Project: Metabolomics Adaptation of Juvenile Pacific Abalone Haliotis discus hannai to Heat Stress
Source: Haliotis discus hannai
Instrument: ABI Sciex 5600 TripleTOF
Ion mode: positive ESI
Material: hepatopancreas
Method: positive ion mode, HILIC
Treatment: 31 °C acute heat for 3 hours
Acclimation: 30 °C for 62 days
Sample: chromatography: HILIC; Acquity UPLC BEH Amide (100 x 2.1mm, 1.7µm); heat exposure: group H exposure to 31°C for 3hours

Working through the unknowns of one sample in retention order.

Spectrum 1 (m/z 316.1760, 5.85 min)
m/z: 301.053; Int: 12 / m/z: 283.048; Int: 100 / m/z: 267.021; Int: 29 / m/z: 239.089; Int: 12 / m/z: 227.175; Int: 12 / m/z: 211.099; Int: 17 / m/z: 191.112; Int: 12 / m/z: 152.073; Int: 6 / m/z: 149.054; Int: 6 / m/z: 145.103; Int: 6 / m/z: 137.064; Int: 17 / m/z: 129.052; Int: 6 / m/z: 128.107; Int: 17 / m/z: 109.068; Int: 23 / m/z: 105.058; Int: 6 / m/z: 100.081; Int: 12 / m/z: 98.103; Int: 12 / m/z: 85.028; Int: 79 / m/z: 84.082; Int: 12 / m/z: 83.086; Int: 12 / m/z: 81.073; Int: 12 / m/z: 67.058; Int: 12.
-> Fragments with one fitting formula: 84.082 C5H10N+, 83.086 C6H11+. Formula: undetermined. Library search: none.

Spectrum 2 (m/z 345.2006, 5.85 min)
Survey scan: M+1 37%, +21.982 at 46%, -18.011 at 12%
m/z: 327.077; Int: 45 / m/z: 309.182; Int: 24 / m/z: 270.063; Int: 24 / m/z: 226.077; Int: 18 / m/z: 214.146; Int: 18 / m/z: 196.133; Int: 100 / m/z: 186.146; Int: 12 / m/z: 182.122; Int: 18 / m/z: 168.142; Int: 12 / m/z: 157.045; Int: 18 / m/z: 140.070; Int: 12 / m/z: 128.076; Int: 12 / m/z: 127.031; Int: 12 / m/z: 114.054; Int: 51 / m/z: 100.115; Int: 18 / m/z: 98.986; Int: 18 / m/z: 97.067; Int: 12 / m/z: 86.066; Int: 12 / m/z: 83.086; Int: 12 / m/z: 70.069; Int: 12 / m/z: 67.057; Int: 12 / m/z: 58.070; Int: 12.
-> Precursor loses 2 H2O to 309.182. Fragments with one fitting formula: 83.086 C6H11+. Formula: undetermined. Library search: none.

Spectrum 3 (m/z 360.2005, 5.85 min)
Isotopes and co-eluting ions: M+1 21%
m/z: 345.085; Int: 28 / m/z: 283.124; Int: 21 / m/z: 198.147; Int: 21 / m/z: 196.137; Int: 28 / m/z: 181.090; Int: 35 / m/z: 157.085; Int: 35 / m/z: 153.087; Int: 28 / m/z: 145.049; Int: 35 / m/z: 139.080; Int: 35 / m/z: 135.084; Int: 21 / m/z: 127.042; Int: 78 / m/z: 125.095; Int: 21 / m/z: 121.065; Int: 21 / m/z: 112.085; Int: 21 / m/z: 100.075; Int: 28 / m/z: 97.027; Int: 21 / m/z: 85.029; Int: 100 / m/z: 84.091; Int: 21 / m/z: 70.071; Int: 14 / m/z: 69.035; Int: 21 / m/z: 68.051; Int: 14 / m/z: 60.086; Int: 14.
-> Fragments with one fitting formula: 69.035 C4H5O+, 68.051 C4H6N+. Formula: undetermined. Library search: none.

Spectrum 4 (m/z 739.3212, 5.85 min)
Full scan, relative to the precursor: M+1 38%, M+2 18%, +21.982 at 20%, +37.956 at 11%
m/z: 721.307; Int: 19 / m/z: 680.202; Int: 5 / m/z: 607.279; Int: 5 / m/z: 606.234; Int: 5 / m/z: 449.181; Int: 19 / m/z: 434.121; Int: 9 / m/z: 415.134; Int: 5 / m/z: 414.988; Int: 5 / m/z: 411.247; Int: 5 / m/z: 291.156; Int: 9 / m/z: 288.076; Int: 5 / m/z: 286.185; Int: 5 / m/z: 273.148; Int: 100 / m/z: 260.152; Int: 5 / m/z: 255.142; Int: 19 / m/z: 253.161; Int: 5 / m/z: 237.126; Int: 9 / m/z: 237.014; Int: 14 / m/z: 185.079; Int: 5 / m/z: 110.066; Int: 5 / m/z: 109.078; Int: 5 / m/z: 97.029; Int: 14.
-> Candidate ion formulas, none certain: C42H47N2O10+ (86% of fragment height); C30H51N4O17+ (86% of fragment height). The first would be C42H46N2O10 as [M+H]+. If C42H47N2O10+: fragments: 411.247 C28H31N2O+, 291.156 C12H23N2O6+, 288.076 C11H14NO8+, 286.185 C18H24NO2+, 273.148 C12H21N2O5+, 260.152 C12H22NO5+, 255.142 C17H19O2+, 253.161 C18H21O+, 237.126 C12H17N2O3+, 185.079 C4H13N2O6+, 109.078 C6H9N2+, 97.029 C5H5O2+. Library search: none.

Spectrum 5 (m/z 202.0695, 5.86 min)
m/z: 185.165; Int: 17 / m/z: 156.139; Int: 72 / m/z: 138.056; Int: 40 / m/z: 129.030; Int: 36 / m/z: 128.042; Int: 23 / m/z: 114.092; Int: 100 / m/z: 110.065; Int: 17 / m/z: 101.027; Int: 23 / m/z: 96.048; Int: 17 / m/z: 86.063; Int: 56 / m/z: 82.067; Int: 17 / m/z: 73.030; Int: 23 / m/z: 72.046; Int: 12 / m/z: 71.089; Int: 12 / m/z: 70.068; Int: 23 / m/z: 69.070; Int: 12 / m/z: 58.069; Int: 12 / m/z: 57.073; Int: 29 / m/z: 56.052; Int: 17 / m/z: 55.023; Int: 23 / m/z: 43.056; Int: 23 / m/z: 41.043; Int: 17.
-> Precursor loses CH2O2 + H2O to 138.056, C5H7NO3 to 73.030. Fragments with one fitting formula: 73.030 C3H5O2+, 72.046 C3H6NO+, 69.070 C5H9+. Formula: undetermined. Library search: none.

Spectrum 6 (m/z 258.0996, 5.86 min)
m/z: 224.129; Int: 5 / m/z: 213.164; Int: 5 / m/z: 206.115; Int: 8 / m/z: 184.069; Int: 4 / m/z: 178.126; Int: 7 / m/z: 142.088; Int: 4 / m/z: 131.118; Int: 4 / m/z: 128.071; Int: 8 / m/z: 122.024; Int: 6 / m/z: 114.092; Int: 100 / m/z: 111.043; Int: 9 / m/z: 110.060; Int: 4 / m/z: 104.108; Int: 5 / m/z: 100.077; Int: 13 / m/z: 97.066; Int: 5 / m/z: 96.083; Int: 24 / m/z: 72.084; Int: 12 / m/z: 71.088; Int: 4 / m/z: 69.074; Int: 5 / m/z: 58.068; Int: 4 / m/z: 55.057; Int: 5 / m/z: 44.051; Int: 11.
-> Fragments with one fitting formula: 104.108 C5H14NO+, 96.083 C6H10N+, 44.051 C2H6N+. Candidate ion formulas, none certain: C8H20NO6S+ (60% of fragment height); C11H17ClN3O2+ (64% of fragment height). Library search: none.

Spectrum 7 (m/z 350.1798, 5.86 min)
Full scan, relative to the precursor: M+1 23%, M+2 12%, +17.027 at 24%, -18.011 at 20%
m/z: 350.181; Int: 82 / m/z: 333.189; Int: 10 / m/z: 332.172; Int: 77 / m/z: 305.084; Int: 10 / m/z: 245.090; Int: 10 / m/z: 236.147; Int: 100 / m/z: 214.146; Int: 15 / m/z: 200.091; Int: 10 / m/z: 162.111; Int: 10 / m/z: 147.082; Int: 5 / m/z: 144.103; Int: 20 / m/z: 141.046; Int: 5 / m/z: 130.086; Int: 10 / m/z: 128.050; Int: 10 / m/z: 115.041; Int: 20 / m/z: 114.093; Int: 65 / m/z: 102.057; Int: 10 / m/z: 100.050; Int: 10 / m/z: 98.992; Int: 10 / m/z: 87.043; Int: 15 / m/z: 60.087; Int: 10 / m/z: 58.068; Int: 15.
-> Precursor loses H2O to 332.172. Fragments with one fitting formula: 114.093 C6H12NO+, 100.050 C3H6N3O+. Formula: undetermined. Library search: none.

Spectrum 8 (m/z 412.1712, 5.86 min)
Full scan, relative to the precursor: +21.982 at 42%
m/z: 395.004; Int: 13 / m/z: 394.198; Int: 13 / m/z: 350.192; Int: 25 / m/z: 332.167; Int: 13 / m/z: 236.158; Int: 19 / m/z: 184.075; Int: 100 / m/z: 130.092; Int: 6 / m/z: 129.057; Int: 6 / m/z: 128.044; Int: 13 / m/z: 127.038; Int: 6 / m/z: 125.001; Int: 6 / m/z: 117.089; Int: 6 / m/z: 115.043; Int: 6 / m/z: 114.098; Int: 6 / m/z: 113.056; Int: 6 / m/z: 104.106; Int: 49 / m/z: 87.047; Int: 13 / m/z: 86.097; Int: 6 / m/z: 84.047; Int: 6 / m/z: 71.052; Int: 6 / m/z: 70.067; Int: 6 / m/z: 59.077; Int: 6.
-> Fragments with one fitting formula: 86.097 C5H12N+, 70.067 C4H8N+. Formula: undetermined. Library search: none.

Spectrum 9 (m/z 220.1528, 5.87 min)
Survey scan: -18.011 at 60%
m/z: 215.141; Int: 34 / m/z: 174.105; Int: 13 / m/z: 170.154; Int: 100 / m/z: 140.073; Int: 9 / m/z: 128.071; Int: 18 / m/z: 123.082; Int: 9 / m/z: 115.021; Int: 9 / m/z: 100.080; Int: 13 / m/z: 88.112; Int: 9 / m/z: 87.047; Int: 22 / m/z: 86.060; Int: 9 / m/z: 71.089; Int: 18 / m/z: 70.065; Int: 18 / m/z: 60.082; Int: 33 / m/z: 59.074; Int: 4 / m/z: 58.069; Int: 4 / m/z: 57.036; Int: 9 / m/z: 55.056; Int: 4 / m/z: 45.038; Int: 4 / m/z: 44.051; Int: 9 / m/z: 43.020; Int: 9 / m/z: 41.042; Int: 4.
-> Ion formula probably C10H22NO4+.

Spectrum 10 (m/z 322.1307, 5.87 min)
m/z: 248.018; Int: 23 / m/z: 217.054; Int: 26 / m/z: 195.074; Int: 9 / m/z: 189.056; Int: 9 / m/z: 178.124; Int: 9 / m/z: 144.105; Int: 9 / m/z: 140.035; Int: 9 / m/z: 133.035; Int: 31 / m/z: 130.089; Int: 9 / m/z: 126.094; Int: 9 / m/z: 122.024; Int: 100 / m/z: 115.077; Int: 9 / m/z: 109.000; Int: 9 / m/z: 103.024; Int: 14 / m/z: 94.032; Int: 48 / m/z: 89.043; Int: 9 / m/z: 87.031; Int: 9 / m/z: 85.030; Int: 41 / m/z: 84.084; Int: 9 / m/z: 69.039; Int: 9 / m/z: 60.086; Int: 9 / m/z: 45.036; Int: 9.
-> Fragments with one fitting formula: 130.089 C6H12NO2+, 126.094 C7H12NO+, 85.030 C4H5O2+. Candidate ion formulas, none certain: C13H24NO6S+ (80% of fragment height). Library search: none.

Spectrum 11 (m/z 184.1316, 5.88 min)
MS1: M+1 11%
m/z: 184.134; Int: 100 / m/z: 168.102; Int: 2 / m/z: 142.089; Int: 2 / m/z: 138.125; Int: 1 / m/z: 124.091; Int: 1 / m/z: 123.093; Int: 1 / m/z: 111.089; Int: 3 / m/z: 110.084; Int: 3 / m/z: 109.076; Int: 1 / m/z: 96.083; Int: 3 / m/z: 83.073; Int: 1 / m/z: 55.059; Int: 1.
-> Fragments with one fitting formula: 123.093 C7H11N2+. Formula: undetermined. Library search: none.

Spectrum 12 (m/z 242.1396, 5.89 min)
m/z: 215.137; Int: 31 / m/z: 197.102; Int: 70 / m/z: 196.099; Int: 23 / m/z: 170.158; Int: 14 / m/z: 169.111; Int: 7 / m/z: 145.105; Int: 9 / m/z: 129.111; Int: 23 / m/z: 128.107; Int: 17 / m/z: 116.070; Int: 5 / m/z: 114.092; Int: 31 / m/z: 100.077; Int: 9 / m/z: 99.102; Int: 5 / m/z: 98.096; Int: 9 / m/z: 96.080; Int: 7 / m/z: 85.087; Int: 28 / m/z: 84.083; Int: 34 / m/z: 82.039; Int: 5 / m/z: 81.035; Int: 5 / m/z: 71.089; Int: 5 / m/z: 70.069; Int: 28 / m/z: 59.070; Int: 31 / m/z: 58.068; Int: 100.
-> Precursor loses C2H6O to 196.099. Fragments with one fitting formula: 98.096 C6H12N+, 84.083 C5H10N+, 81.035 C5H5O+. Formula: undetermined. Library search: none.

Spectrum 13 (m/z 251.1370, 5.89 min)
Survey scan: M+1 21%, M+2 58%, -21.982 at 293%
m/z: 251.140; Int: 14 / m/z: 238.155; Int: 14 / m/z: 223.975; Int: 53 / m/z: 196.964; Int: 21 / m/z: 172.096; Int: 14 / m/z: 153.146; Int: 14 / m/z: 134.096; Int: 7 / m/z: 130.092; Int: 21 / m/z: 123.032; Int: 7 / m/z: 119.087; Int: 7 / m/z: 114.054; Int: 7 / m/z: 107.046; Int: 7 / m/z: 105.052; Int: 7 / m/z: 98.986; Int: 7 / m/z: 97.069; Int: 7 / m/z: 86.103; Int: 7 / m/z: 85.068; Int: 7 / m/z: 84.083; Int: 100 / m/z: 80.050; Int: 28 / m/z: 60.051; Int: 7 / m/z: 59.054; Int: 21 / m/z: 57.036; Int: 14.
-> Ion formula probably C11H20N2NaO3+. Another ion of the same compound would help confirm this. Some main peaks are unassigned, so the spectrum may be mixed.

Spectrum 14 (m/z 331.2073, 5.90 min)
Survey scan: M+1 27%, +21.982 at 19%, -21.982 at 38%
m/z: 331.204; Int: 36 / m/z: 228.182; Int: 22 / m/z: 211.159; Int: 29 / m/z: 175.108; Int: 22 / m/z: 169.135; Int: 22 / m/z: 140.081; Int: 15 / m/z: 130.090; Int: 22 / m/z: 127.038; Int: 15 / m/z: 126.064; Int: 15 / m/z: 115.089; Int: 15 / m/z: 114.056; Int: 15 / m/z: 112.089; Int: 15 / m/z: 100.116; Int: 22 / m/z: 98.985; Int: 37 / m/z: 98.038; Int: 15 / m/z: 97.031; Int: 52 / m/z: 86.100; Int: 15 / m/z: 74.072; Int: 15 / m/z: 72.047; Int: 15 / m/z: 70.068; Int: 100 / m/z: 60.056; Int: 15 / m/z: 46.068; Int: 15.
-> Fragments with one fitting formula: 114.056 C5H8NO2+, 74.072 C2H8N3+. Formula: undetermined. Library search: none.

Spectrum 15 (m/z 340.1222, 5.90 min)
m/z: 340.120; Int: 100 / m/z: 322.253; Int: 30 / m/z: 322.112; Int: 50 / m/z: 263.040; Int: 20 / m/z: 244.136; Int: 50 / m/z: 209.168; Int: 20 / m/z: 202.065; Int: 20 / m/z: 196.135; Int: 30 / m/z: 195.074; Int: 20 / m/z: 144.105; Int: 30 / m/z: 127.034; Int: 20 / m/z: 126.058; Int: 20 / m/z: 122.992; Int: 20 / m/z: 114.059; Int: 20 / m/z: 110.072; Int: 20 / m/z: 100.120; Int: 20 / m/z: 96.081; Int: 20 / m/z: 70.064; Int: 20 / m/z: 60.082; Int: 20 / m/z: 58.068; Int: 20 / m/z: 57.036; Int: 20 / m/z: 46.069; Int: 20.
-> Fragments with one fitting formula: 126.058 C6H8NO2+, 70.064 C4H8N+, 60.082 C3H10N+. Candidate ion formulas, none certain: C16H22NO5S+ (57% of fragment height). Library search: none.

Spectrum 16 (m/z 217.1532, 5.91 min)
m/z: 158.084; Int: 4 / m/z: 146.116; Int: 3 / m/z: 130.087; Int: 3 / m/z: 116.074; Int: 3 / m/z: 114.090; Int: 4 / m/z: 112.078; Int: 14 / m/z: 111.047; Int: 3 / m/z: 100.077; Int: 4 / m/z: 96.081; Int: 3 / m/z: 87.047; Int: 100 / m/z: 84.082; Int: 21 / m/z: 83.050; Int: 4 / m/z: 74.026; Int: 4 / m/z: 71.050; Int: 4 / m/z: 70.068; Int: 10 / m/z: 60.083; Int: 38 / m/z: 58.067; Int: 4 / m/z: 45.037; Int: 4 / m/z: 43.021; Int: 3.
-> Ion C10H21N2O3+, likely [M+H]+ of C10H20N2O3; structure open. Some main peaks are unassigned, so the spectrum may be mixed.

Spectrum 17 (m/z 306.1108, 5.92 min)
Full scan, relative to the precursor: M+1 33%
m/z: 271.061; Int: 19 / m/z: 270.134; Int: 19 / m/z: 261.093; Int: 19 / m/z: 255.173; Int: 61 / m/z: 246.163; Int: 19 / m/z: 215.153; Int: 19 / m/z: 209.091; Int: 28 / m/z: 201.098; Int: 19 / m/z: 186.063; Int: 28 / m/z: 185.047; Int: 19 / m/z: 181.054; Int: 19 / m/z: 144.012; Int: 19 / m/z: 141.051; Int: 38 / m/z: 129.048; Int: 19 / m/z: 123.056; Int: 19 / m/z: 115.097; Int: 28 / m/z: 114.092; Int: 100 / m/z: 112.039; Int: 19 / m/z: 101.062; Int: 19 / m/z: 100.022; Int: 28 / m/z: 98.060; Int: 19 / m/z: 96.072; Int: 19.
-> Precursor loses CH3NO to 261.093. Fragments with one fitting formula: 101.062 C5H9O2+. Formula: undetermined. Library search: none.

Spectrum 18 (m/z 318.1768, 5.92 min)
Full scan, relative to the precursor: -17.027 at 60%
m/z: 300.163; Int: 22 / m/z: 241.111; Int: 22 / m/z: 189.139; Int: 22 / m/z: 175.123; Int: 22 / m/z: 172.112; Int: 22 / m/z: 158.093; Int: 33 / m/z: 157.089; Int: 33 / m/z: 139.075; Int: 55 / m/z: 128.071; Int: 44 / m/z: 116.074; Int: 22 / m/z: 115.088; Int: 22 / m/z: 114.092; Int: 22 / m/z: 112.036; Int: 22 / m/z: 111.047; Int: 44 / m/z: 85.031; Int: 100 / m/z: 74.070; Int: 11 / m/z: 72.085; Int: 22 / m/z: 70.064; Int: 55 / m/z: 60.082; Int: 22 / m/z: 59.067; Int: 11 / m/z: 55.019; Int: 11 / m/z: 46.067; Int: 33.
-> Precursor loses C5H7NO3 to 189.139. Fragments with one fitting formula: 115.088 C5H11N2O+, 70.064 C4H8N+, 60.082 C3H10N+, 55.019 C3H3O+, 46.067 C2H8N+. Formula: undetermined. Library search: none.

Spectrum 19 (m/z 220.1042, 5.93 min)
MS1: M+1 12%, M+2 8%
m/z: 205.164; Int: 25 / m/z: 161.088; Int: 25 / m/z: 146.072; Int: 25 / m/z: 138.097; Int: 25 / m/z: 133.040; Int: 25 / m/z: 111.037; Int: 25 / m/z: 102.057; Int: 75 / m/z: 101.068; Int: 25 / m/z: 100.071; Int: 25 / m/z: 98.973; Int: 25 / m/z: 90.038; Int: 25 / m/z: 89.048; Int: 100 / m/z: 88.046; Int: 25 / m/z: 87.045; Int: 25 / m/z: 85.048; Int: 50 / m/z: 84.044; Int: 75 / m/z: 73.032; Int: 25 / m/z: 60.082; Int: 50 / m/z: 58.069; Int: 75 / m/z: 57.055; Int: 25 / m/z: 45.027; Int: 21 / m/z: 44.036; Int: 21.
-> Formula: undetermined. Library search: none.

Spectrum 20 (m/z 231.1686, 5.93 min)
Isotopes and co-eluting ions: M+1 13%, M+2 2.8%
m/z: 231.168; Int: 25 / m/z: 189.166; Int: 4 / m/z: 186.150; Int: 6 C10H20NO2+ loss of CH3NO / m/z: 172.097; Int: 4 C8H14NO3+ (*CCCCC(NC(C)=O)C(=O)O) / m/z: 168.142; Int: 4 / m/z: 130.087; Int: 30 C6H12NO2+ / m/z: 128.117; Int: 4 / m/z: 126.092; Int: 20 C7H12NO+ / m/z: 114.093; Int: 4 C6H12NO+ / m/z: 111.046; Int: 4 C6H7O2+ / m/z: 100.078; Int: 13 / m/z: 86.097; Int: 19 C5H12N+ / m/z: 85.068; Int: 6 / m/z: 84.083; Int: 100 C5H10N+ / m/z: 83.053; Int: 4 / m/z: 70.068; Int: 4 / m/z: 69.071; Int: 9 C5H9+ / m/z: 67.055; Int: 11 C5H7+ / m/z: 60.083; Int: 16 / m/z: 58.067; Int: 4 C3H8N+ dimethyliminium / m/z: 41.043; Int: 4.
-> Likely (5-acetamido-5-carboxypentyl)-trimethylazanium, CC(=O)NC(CCCC[N+](C)(C)C)C(=O)O (C11H23N2O3, [M]+). Likely class: Carboxylic acids and derivatives. Confidence 0.73.
Possible structures for C11H23N2O3 [M]+ (probability): (5-acetamido-5-carboxypentyl)-trimethylazanium, CC(=O)NC(CCCC[N+](C)(C)C)C(=O)O: 73%; none of these: 27%

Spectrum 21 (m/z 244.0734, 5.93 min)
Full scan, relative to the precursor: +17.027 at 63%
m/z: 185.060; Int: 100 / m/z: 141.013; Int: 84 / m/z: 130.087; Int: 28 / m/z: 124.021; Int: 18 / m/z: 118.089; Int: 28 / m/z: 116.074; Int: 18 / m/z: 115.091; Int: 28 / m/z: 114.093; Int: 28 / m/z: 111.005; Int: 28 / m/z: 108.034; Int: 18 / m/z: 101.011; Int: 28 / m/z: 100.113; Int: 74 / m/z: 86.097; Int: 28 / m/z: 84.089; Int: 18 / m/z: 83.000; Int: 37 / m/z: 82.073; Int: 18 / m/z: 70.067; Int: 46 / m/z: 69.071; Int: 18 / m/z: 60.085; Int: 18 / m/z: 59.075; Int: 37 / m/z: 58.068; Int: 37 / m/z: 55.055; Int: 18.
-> Fragments with one fitting formula: 114.093 C6H12NO+, 100.113 C6H14N+, 86.097 C5H12N+, 70.067 C4H8N+, 69.071 C5H9+, 55.055 C4H7+. Candidate ion formulas, none certain: C10H15NO4P+ (66% of fragment height). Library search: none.

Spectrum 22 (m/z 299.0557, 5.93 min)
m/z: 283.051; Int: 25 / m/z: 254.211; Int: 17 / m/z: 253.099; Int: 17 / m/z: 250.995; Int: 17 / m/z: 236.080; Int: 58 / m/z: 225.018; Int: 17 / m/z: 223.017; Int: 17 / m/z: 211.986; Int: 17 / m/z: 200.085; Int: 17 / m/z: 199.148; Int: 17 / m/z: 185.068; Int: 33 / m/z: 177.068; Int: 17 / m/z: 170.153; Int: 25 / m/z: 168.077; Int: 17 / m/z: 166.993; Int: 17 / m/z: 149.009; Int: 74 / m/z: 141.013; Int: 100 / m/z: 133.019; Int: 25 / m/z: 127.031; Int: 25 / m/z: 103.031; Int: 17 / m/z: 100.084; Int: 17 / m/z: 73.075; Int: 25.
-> Fragments with one fitting formula: 73.075 C3H9N2+. Formula: undetermined. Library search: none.
